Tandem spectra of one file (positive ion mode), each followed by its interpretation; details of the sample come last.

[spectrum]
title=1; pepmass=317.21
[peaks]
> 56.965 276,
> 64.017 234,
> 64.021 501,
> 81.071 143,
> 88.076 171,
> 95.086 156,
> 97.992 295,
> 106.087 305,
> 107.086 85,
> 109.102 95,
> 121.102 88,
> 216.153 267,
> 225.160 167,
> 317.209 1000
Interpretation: Fragments with one fitting formula: 109.102 C8H13+, 107.086 C8H11+, 106.087 C4H12NO2+, 95.086 C7H11+, 88.076 C4H10NO+, 81.071 C6H9+. No formula scored well. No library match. RT = 356 s

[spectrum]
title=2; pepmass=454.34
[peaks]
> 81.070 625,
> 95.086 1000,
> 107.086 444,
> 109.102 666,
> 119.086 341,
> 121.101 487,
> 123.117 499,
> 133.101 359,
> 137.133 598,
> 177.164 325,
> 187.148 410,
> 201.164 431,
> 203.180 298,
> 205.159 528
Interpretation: Composition C30H45O3+; not identified further. What was isolated is the M+1 isotope of that ion. Estimated probability 0.91. RT = 356 s

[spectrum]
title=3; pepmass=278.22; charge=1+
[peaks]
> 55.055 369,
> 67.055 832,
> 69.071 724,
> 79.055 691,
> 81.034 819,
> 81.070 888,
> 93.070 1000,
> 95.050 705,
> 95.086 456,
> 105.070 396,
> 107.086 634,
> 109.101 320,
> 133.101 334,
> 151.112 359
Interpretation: Ion formula probably C18H29O2+. What was isolated is the M+1 isotope of that ion. Estimated probability 0.76. RT = 357 s

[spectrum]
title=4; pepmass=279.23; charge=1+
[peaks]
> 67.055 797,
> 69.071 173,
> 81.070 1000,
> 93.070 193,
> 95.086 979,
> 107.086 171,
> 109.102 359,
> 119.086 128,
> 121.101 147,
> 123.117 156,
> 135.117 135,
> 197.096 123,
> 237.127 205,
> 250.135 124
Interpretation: Fragments with one fitting formula: 69.071 C5H9+, 67.055 C5H7+. No formula scored well. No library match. RT = 359 s

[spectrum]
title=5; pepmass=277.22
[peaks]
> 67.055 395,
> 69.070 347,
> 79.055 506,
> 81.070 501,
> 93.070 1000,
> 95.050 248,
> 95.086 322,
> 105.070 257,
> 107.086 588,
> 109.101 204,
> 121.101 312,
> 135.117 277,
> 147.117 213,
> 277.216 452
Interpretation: Fragments with one fitting formula: 69.070 C5H9+, 67.055 C5H7+. No formula scored well. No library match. RT = 361 s

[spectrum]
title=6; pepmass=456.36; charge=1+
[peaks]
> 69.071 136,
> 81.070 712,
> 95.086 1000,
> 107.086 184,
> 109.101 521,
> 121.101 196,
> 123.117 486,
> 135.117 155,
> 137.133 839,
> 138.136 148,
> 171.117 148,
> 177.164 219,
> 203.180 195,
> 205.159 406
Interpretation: Fragments with one fitting formula: 171.117 C13H15+, 137.133 C10H17+, 109.101 C8H13+, 107.086 C8H11+, 95.086 C7H11+, 81.070 C6H9+, 69.071 C5H9+. No formula scored well. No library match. RT = 355 s

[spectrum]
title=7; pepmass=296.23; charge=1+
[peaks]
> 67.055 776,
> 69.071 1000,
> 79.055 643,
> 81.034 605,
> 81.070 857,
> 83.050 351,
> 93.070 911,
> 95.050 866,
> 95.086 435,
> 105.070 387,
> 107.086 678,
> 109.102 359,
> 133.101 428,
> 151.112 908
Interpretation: A weak lead: FA 18:3;O, C18H30O3, [M+H]+. What was isolated is the M+1 isotope of that ion. Estimated probability 0.52. RT = 362 s

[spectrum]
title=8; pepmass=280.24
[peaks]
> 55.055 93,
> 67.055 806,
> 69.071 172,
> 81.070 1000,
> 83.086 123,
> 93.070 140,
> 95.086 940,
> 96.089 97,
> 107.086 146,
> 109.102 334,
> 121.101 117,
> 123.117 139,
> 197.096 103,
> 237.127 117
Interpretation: Fragments with one fitting formula: 109.102 C8H13+, 107.086 C8H11+, 95.086 C7H11+, 93.070 C7H9+, 83.086 C6H11+, 81.070 C6H9+, 69.071 C5H9+, 67.055 C5H7+, 55.055 C4H7+. No formula scored well. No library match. RT = 361 s

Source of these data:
Organism: Euphorbiaceae
Mass spectrometer: Q-Exactive Plus
Preparation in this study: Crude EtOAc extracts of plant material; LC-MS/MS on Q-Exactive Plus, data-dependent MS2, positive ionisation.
Method: Q-Exactive Plus, ddMS2, positive mode
Extract: ethyl acetate
Setting: New Caledonia
Material: plant crude extract
Project: New Caledonian Euphorbiaceae part2
